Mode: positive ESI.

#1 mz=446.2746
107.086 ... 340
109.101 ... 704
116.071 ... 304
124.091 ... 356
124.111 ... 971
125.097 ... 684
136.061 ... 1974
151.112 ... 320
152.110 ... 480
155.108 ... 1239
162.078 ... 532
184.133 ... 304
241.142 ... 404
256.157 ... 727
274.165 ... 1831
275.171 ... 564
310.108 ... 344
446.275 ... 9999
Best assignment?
Small ions: 151.112 C10H15O+, 125.097 C8H13O+, 116.071 C5H10NO2+, 109.101 C8H13+, 107.086 C8H11+. It comes off at 3.9 min.

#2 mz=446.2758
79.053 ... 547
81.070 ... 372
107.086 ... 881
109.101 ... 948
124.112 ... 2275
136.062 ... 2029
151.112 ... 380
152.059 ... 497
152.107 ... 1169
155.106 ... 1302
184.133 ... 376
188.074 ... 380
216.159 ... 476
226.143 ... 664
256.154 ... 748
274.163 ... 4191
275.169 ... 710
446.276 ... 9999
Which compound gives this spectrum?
Small ions: 151.112 C10H15O+, 124.112 C8H14N+, 109.101 C8H13+, 107.086 C8H11+, 81.070 C6H9+, 79.053 C6H7+. It comes off at 4.0 min.

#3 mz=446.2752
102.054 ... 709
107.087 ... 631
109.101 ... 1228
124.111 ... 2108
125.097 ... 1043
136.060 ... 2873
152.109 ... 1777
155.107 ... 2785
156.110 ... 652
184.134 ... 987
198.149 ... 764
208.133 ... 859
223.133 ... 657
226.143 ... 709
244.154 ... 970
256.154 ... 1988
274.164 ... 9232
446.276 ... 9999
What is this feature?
Small ions: 155.107 C9H15O2+, 109.101 C8H13+, 102.054 C4H8NO2+. Formula candidates: C22H40NO8+, score 0.13. It comes off at 4.0 min.

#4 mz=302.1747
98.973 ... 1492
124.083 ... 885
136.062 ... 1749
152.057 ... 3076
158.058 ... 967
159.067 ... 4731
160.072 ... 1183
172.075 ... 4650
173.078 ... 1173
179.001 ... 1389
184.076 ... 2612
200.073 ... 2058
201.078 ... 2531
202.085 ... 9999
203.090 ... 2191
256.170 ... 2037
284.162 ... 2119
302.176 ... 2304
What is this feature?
Likely formula C18H23NO3 ([M+H]+, ion C18H24NO3+). It comes off at 4.0 min.
Peaks:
- 159.067: C10H9NO+•
- 172.075: C11H10NO+ (loss of C7H14O2)
- 184.076: C12H10NO+ (loss of C6H14O2)
- 201.078: C12H11NO2+•
- 202.085: C12H12NO2+ (loss of C6H12O)
- 256.170: C17H22NO+ (loss of CH2O2)
- 302.176: C18H24NO3+ (precursor)
Structure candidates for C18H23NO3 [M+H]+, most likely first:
- COC1(CC=C(C)C)c2nc3occc3c(C)c2CCC1O 0.20
- not listed 0.80

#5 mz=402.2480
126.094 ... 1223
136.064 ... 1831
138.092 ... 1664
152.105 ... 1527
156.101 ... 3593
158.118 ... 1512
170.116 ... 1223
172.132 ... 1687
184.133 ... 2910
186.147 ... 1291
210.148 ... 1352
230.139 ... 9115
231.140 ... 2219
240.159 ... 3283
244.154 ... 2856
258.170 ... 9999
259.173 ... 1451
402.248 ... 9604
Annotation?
Small ions: 158.118 C8H16NO2+, 138.092 C8H12NO+. It comes off at 4.2 min.

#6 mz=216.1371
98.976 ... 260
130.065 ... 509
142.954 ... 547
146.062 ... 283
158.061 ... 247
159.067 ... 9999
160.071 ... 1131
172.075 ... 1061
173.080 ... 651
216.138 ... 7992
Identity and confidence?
[M+H]+ of C14H17NO; best candidate, uncertain: Pseudane V, CCCCCc1cc(=O)c2ccccc2[nH]1. Likely class: Quinolines and derivatives. A better scan would help confirm this. It comes off at 4.2 min.
Peaks:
- 130.065: C9H8N+ (loss of C5H10O)
- 159.067: C10H9NO+•
- 172.075: C11H10NO+ (loss of C3H8)
- 216.138: C14H18NO+ (precursor)
Structure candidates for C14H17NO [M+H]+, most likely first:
- Pseudane V, CCCCCc1cc(=O)c2ccccc2[nH]1 0.55
- 2-isopentylquinoline-4-one, CC(C)CCc1cc(=O)c2ccccc2[nH]1 0.07
- not listed 0.38

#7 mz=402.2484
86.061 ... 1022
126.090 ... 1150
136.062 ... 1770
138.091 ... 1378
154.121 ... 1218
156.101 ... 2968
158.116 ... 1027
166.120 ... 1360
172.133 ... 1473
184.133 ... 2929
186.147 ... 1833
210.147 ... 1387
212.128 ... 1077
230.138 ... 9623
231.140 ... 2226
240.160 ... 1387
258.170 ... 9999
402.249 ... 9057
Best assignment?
Small ions: 172.133 C9H18NO2+. It comes off at 4.2 min.

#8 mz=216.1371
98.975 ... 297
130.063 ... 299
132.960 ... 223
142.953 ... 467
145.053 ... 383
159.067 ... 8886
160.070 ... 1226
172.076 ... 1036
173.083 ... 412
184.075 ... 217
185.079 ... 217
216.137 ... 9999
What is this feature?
[M+H]+ of C14H17NO; best candidate, uncertain: Pseudane V, CCCCCc1cc(=O)c2ccccc2[nH]1. Likely class: Quinolines and derivatives. A better scan would help confirm this. It comes off at 4.2 min.
Peaks:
- 159.067: C10H9NO+•
- 172.076: C11H10NO+ (loss of C3H8)
- 216.137: C14H18NO+ (precursor)
Structure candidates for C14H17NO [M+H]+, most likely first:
- Pseudane V, CCCCCc1cc(=O)c2ccccc2[nH]1 0.55
- 2-isopentylquinoline-4-one, CC(C)CCc1cc(=O)c2ccccc2[nH]1 0.07
- not listed 0.38

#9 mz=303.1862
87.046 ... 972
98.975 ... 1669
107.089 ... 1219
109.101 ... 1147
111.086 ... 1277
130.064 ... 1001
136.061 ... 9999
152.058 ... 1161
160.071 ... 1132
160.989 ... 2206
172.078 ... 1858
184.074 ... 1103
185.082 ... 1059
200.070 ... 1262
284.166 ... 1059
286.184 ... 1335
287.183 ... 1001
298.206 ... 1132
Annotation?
Small ions: 109.101 C8H13+. It comes off at 4.3 min.

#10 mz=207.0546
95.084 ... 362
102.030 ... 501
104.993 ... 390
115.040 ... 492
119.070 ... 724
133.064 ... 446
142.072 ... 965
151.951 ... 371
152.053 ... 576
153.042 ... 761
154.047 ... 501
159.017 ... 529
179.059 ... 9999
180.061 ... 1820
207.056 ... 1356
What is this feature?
[M+H-H2O]+ of C13H8N2O2; best candidate, uncertain: phenazine-1-carboxylic acid, O=C(O)c1cccc2nc3ccccc3nc12. A better scan would help confirm this. It comes off at 4.3 min.
Peaks:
- 179.059: C12H7N2+ (loss of CO)
- 207.056: C13H7N2O+ (precursor)
Structure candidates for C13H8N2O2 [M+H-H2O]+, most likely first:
- phenazine-1-carboxylic acid, O=C(O)c1cccc2nc3ccccc3nc12 0.63
- phenazin-1-yl formate, O=COc1cccc2nc3ccccc3nc12 0.09
- not listed 0.28

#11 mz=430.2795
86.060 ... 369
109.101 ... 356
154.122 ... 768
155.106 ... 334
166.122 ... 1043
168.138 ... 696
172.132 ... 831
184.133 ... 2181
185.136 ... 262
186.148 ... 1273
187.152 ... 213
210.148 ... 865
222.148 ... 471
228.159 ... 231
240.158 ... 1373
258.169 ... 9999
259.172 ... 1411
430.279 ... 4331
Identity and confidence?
Formula candidates: C22H40NO7+, score 0.36. It comes off at 4.3 min.

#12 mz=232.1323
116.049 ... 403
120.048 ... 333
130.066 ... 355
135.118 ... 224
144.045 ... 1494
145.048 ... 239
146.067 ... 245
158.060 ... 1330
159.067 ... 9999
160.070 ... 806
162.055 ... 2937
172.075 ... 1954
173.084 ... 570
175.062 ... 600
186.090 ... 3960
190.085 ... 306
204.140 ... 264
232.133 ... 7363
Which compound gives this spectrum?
[M+H]+ of C14H17NO2; best candidate, uncertain: 1-hydroxy-2-pentylquinolin-4-one, CCCCCc1cc(=O)c2ccccc2n1O. It comes off at 4.4 min.
Peaks:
- 116.049: C8H6N+ (loss of C6H12O2)
- 144.045: C9H6NO+ (loss of C5H12O)
- 158.060: C10H8NO+ (loss of C4H10O)
- 159.067: C10H9NO+•
- 162.055: C9H8NO2+ (loss of C5H10)
- 172.075: C11H10NO+ (loss of C3H8O)
- 186.090: C12H12NO+ (loss of C2H6O)
- 232.133: C14H18NO2+ (precursor)
Structure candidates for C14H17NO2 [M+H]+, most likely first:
- 1-hydroxy-2-pentylquinolin-4-one, CCCCCc1cc(=O)c2ccccc2n1O 0.58
- not listed 0.42

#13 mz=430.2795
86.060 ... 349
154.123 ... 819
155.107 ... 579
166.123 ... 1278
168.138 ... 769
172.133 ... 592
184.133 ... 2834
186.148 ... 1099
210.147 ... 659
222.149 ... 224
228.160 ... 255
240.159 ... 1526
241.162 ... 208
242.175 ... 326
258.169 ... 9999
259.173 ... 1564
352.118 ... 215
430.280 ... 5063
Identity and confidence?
Formula candidates: C22H40NO7+, score 0.86. If right, neutral C22H39NO7, [M+H]+. Assuming C22H40NO7+: fragments: 258.169 C13H24NO4+, 240.159 C13H22NO3+, 210.147 C12H20NO2+, 186.148 C10H20NO2+, 184.133 C10H18NO2+, 172.133 C9H18NO2+, 168.138 C10H18NO+, 166.123 C10H16NO+, 155.107 C9H15O2+, 154.123 C9H16NO+. It comes off at 4.4 min.

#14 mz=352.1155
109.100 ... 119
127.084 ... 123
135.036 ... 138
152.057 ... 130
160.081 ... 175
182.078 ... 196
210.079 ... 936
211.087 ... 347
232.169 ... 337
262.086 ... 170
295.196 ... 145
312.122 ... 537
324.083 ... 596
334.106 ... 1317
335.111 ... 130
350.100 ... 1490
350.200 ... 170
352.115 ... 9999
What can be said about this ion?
Best ion formula, uncertain: C20H18NO5+. A better scan would help confirm this. It comes off at 4.4 min.

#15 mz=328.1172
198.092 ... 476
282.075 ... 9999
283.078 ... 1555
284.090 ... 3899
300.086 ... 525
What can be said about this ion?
Likely formula C18H17NO5 ([M+H]+, ion C18H18NO5+). It comes off at 4.4 min.
Peaks:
- 198.092: C13H12NO+ (loss of C5H6O4)
- 282.075: C16H12NO4+ (loss of C2H6O)
- 284.090: C16H14NO4+ (loss of C2H4O)
- 300.086: C16H14NO5+ (loss of C2H4)

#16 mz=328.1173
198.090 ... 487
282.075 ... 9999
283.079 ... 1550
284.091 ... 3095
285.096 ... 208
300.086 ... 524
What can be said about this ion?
Likely formula C18H17NO5 ([M+H]+, ion C18H18NO5+). It comes off at 4.5 min.
Peaks:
- 198.090: C13H12NO+ (loss of C5H6O4)
- 282.075: C16H12NO4+ (loss of C2H6O)
- 284.091: C16H14NO4+ (loss of C2H4O)
- 300.086: C16H14NO5+ (loss of C2H4)

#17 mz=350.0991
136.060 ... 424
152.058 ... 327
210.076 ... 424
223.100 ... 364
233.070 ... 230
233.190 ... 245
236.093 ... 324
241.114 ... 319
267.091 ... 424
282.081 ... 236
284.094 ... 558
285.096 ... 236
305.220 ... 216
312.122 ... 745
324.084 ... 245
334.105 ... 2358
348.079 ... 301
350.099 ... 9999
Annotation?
Best ion formula, uncertain: C18H17NNaO5+. A better scan would help confirm this. It comes off at 4.5 min.

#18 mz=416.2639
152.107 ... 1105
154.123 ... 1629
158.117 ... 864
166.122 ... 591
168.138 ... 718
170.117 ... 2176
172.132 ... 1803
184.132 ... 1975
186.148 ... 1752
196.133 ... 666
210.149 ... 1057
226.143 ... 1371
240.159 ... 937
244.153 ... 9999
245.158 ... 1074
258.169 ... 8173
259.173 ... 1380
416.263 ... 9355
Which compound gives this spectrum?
Formula candidates: C21H38NO7+, score 0.52. Assuming C21H38NO7+: peaks explained: 258.169 C13H24NO4+, 244.153 C12H22NO4+, 240.159 C13H22NO3+, 226.143 C12H20NO3+, 210.149 C12H20NO2+, 196.133 C11H18NO2+, 186.148 C10H20NO2+, 184.132 C10H18NO2+, 172.132 C9H18NO2+, 170.117 C9H16NO2+, 168.138 C10H18NO+, 166.122 C10H16NO+, 158.117 C8H16NO2+, 154.123 C9H16NO+, 152.107 C9H14NO+. It comes off at 4.5 min.

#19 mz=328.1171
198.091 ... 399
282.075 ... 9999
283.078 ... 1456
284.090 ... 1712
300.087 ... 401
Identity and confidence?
Likely formula C18H17NO5 ([M+H]+, ion C18H18NO5+). It comes off at 4.5 min.
Peaks:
- 282.075: C16H12NO4+ (loss of C2H6O)
- 284.090: C16H14NO4+ (loss of C2H4O)
- 300.087: C16H14NO5+ (loss of C2H4)

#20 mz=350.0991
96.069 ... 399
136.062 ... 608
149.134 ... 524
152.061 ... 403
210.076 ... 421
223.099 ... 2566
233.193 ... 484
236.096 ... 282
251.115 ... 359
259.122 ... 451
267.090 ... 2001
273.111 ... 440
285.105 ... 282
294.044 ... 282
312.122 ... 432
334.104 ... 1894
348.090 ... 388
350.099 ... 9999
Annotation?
Best ion formula, uncertain: C18H17NNaO5+. A better scan would help confirm this. It comes off at 4.5 min.

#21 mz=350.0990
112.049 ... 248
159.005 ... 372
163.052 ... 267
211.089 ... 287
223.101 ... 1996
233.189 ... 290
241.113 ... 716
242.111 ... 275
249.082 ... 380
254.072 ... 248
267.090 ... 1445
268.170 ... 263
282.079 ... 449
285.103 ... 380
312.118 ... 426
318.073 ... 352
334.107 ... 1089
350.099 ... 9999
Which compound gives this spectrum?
Best ion formula, uncertain: C18H17NNaO5+. A better scan would help confirm this. It comes off at 4.5 min.

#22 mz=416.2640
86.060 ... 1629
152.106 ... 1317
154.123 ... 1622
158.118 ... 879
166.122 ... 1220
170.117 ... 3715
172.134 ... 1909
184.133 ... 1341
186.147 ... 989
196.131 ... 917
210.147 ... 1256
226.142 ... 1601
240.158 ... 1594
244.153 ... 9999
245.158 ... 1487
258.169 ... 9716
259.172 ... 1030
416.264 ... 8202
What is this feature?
Small ions: 172.134 C9H18NO2+, 154.123 C9H16NO+, 86.060 C4H8NO+. Formula candidates: C21H38NO7+, score 0.32. It comes off at 4.5 min.

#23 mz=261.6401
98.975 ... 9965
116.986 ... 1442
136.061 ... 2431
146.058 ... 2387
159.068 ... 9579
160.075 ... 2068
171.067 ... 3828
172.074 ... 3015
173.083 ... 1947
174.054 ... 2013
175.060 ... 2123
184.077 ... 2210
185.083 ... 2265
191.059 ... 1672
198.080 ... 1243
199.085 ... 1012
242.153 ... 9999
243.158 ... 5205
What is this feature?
Likely inorganic or metal-containing ion. A better scan would help confirm this. It comes off at 4.6 min.

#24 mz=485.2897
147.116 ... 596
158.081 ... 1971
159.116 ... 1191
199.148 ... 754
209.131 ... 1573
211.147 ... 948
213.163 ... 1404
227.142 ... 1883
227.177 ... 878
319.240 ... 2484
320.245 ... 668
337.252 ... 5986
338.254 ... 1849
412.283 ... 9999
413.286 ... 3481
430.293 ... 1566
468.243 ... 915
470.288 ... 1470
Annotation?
Small ions: 159.116 C12H15+, 158.081 C7H12NO3+, 147.116 C11H15+. It comes off at 4.6 min.

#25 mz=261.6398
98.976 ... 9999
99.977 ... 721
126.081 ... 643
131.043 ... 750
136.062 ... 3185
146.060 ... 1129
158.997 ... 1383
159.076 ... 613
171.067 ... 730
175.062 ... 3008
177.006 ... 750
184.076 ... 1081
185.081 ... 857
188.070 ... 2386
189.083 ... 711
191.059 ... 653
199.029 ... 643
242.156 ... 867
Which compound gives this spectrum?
Likely inorganic or metal-containing ion. A better scan would help confirm this. It comes off at 4.7 min.

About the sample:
Species: Pseudomonas aeruginosa
Instrument: impact
This injection: strain: PAO1; setting: static 24-well plate, 37 C; medium: Soothill artificial sputum medium; porcine gastric mucin % w/v: 0.5; time: 72 h
Project: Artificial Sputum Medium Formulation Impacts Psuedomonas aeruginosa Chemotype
